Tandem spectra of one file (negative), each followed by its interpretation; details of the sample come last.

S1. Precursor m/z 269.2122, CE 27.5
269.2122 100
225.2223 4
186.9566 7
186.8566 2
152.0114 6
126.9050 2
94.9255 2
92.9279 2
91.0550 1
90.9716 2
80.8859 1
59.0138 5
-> Ion formula probably C16H29O3-.

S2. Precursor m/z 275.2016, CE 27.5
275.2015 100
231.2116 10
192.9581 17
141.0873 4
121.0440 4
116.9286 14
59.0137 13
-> Composition C18H27O2-; not identified further.

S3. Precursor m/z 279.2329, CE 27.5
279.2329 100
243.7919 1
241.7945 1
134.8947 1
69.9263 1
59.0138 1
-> Ion formula probably C18H31O2-.

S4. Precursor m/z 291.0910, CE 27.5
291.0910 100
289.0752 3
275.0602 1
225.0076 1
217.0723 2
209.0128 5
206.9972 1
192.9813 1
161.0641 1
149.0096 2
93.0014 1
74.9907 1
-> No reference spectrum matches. Tentative formulas, best first: C12H19O6S- (95% of fragment height). The first would be C12H20O6S as [M-H]-. Under C12H19O6S-: assigned ions: 275.0602 C11H15O6S-, 217.0723 C9H13O6-, 209.0128 C6H9O6S-, 206.9972 C6H7O6S-, 192.9813 C5H5O6S-, 161.0641 C7H13O2S-, 149.0096 C4H5O6-, 93.0014 C2H5O2S-, 74.9907 C2H3OS-.

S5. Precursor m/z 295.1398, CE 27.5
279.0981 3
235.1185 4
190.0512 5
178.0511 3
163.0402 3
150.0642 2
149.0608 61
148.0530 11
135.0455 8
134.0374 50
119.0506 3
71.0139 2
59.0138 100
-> Ion formula probably C12H23O8-.
Assigned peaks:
- 59.0138 = C2H3O2-
- 134.0374 = C8H6O2-•
- 135.0455 = C8H7O2-
- 148.0530 = C9H8O2-•
- 149.0608 = C9H9O2-

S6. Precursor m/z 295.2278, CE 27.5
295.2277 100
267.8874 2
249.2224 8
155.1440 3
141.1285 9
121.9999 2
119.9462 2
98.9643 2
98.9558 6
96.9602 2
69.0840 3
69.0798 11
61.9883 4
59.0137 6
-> Ion formula probably C18H31O3-. The call may need more than this one scan.

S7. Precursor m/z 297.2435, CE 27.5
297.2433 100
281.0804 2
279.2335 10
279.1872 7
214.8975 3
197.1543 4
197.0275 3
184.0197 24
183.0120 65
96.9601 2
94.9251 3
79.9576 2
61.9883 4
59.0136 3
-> Composition C18H33O3-; not identified further.

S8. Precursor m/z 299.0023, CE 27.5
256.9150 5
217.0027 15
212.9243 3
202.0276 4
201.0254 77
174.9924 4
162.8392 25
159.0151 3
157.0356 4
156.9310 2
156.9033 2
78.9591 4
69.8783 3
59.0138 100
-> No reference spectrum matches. Formula: undetermined. Losses from the precursor: H3PO4 to 201.0254. Fragments with one fitting formula: 59.0138 C2H3O2-.

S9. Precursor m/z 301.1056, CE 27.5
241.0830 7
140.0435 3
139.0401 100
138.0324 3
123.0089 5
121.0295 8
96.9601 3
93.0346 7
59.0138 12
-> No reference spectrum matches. Tentative formulas, best first: C10H22O8P- (69% of fragment height). Under C10H22O8P-: main product ions: 139.0401 C7H7O3-, 121.0295 C7H5O2-, 93.0346 C6H5O-, 59.0138 C2H3O2-.

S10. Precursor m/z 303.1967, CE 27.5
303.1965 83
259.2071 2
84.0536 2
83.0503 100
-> Ion C19H27O3-, likely [M-H]- of C19H28O3; structure open.
Assigned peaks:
- 83.0503 = C5H7O-
- 303.1965 = precursor

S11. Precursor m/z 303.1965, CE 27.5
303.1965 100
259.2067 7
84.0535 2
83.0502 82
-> Ion C19H27O3-, likely [M-H]- of C19H28O3; structure open.
Assigned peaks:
- 83.0502 = C5H7O-
- 259.2067 = C18H27O-
- 303.1965 = precursor

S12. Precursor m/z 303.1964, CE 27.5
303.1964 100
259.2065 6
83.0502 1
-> Ion C19H27O3-, likely [M-H]- of C19H28O3; structure open.
Assigned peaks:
- 83.0502 = C5H7O-
- 259.2065 = C18H27O-
- 303.1964 = precursor

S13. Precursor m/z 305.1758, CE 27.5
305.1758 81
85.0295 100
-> Ion C18H25O4-, likely [M-H]- of C18H26O4; structure open.
Chance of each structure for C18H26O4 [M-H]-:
- C=C(C)C(=O)OCC(=O)OC1(CC)C2CC3CC(C2)CC1C3, p=0.07
- C=C(C)C(=O)OCCC(=O)OC1(C)C2CC3CC(C2)CC1C3, p=0.03
- other, p=0.90
Assigned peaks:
- 85.0295 = C4H5O2-
- 305.1758 = precursor

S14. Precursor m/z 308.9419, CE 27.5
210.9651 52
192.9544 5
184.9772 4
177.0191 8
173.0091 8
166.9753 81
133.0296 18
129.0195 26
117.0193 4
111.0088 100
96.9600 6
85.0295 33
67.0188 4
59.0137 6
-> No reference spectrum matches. Formula: undetermined. Losses from the precursor: H3PO4 to 210.9651. Fragments with one fitting formula: 85.0295 C4H5O2-, 59.0137 C2H3O2-.

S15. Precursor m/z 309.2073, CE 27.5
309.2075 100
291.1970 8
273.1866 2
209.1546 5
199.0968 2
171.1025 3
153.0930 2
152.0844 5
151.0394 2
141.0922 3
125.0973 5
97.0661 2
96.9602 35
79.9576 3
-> Ion formula probably C18H29O4-.

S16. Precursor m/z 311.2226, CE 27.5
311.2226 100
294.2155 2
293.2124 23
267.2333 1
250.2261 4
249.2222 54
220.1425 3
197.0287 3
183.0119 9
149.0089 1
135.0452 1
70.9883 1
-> Ion formula probably C18H31O4-. The call may need more than this one scan.
Assigned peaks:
- 249.2222 = C17H29O-
- 293.2124 = C18H29O3-
- 311.2226 = precursor

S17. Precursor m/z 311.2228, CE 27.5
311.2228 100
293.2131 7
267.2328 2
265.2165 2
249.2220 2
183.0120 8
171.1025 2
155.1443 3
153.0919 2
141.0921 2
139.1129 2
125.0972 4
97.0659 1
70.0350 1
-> Composition C18H31O4-; not identified further. Likely class: Fatty Acyls.
Assigned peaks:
- 97.0659 = C6H9O-
- 125.0972 = C8H13O-
- 139.1129 = C9H15O-
- 141.0921 = C8H13O2-
- 153.0919 = C9H13O2-
- 155.1443 = C10H19O-
- 171.1025 = C9H15O3-
- 249.2220 = C17H29O-
- 267.2328 = C17H31O2-
- 293.2131 = C18H29O3-
- 311.2228 = precursor

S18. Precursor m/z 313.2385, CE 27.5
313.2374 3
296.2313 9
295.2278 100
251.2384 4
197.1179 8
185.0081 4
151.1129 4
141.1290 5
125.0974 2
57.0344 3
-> A weak lead: FA 18:1;O2, C18H34O4, [M-H]-.
Assigned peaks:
- 141.1290 = C9H17O-
- 197.1179 = C11H17O3-
- 251.2384 = C17H31O-
- 295.2278 = C18H31O3-
- 313.2374 = precursor

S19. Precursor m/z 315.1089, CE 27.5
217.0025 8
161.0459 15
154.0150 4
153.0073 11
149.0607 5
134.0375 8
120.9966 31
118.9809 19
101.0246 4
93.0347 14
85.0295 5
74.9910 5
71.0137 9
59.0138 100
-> [M+CH3COO]- of C12H16O6; a weak lead is phenylglucoside, OCC1OC(Oc2ccccc2)C(O)C(O)C1O or something close to it.
Chance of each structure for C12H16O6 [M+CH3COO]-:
- phenylglucoside, OCC1OC(Oc2ccccc2)C(O)C(O)C1O, p=0.55
- 2-[(1R)-1,2-dihydroxyethyl]-5-phenoxyoxolane-3,4-diol, OCC(O)C1OC(Oc2ccccc2)C(O)C1O, p=0.03
- other, p=0.42
Assigned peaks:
- 59.0138 = C2H3O2-
- 71.0137 = C3H3O2-
- 85.0295 = C4H5O2-
- 93.0347 = C6H5O-
- 101.0246 = C4H5O3-
- 149.0607 = C9H9O2-
- 161.0459 = C6H9O5-

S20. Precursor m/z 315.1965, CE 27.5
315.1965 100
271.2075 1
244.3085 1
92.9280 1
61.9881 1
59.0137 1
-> Composition C20H27O3-; not identified further.

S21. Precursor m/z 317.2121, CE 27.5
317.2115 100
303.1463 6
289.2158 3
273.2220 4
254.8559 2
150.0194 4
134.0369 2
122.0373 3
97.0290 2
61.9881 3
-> Composition C20H29O3-; not identified further.

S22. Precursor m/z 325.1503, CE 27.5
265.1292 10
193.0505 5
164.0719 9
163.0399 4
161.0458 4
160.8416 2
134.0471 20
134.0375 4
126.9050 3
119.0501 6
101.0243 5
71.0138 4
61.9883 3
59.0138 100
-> Ion C13H25O9-, likely [M+CH3COO]- of C11H22O7; structure open.
Assigned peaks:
- 59.0138 = C2H3O2-
- 71.0138 = C3H3O2-
- 101.0243 = C4H5O3-
- 119.0501 = C8H7O-
- 163.0399 = C9H7O3-
- 193.0505 = C10H9O4-
- 265.1292 = C11H21O7-

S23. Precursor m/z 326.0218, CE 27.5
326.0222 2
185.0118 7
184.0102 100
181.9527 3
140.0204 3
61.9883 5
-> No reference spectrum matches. Tentative formulas, best first: C13H7F3N3O2S- (72% of fragment height). The first would be C13H8F3N3O2S as [M-H]-.

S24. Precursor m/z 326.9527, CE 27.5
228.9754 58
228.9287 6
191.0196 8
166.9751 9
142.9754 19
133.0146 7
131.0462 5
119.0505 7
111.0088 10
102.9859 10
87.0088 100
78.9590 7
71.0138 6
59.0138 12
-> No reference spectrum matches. Formula: undetermined. Losses from the precursor: H3PO4 to 228.9754. Fragments with one fitting formula: 111.0088 C5H3O3-, 87.0088 C3H3O3-, 71.0138 C3H3O2-, 59.0138 C2H3O2-.

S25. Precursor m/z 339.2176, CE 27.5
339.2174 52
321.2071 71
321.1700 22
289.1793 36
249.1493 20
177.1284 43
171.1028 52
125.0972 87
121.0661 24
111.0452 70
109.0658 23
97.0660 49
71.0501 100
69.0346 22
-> A weak lead: FA 18:3;O3 methyl ester, C19H32O5, [M-H]-.
Assigned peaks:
- 69.0346 = C4H5O-
- 71.0501 = C4H7O-
- 97.0660 = C6H9O-
- 109.0658 = C7H9O-
- 111.0452 = C6H7O2-
- 121.0661 = C8H9O-
- 125.0972 = C8H13O-
- 171.1028 = C9H15O3-
- 177.1284 = C12H17O-
- 249.1493 = C15H21O3-
- 321.2071 = C19H29O4-
- 339.2174 = precursor

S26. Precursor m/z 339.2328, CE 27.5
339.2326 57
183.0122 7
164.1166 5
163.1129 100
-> [M-H]- of C23H32O2; best candidate, uncertain: 2,2`-Methylenebis(6-tert-butyl-p-cresol), Cc1cc(Cc2cc(C)cc(C(C)(C)C)c2O)c(O)c(C(C)(C)C)c1. Likely class: Benzene and substituted derivatives.
Chance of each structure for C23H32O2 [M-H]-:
- 2,2`-Methylenebis(6-tert-butyl-p-cresol), Cc1cc(Cc2cc(C)cc(C(C)(C)C)c2O)c(O)c(C(C)(C)C)c1, p=0.51
- Cc1ccc(C(C)(C)C)c(Cc2c(C(C)(C)C)ccc(C)c2O)c1O, p=0.05
- Cc1cc(O)c(Cc2c(O)cc(C)cc2C(C)(C)C)c(C(C)(C)C)c1, p=0.04
- Cc1cc(O)c(C(C)(C)C)cc1Cc1cc(C(C)(C)C)c(O)cc1C, p=0.04
- Cc1cc(O)c(Cc2cc(C(C)(C)C)c(C)cc2O)cc1C(C)(C)C, p=0.04
- other, p=0.32
Assigned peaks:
- 163.1129 = C11H15O-
- 339.2326 = precursor

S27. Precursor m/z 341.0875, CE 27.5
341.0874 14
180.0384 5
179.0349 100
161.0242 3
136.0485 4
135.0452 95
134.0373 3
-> Likely Caffeic acid 3-glucoside, O=C(O)C=Cc1ccc(O)c(OC2OC(CO)C(O)C(O)C2O)c1 or a close isomer (C15H18O9, [M-H]-). Likely class: Organooxygen compounds.
Chance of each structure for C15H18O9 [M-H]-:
- Glucocaffeic acid, O=C(O)C=Cc1ccc(OC2OC(CO)C(O)C(O)C2O)c(O)c1, p=0.10
- Caffeic acid hexoside, O=C(C=Cc1ccc(O)c(O)c1)OC1OC(CO)C(O)C(O)C1O, p=0.10
- Caffeic acid 3-glucoside, O=C(O)C=Cc1ccc(O)c(OC2OC(CO)C(O)C(O)C2O)c1, p=0.06
- other, p=0.74
Assigned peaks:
- 135.0452 = C8H7O2-
- 179.0349 = C9H7O4-
- 341.0874 = precursor

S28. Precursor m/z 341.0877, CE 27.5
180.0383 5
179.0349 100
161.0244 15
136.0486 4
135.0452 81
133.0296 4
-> Likely Caffeic acid 3-glucoside, O=C(O)C=Cc1ccc(O)c(OC2OC(CO)C(O)C(O)C2O)c1 or a close isomer (C15H18O9, [M-H]-). Likely class: Organooxygen compounds.
Chance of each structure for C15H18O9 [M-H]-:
- Glucocaffeic acid, O=C(O)C=Cc1ccc(OC2OC(CO)C(O)C(O)C2O)c(O)c1, p=0.10
- Caffeic acid hexoside, O=C(C=Cc1ccc(O)c(O)c1)OC1OC(CO)C(O)C(O)C1O, p=0.10
- Caffeic acid 3-glucoside, O=C(O)C=Cc1ccc(O)c(OC2OC(CO)C(O)C(O)C2O)c1, p=0.06
- other, p=0.74
Assigned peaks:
- 135.0452 = C8H7O2-
- 161.0244 = C9H5O3-
- 179.0349 = C9H7O4-

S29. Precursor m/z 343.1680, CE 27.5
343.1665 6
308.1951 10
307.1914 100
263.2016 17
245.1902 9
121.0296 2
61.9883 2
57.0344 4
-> Ion C18H28ClO4-, likely [M+Cl]- of C18H28O4; structure open.
Assigned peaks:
- 263.2016 = C17H27O2-
- 307.1914 = C18H27O4-
- 343.1665 = precursor

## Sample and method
Study organism: Sagittaria trifolia
Acquired on: Q Exactive
Project: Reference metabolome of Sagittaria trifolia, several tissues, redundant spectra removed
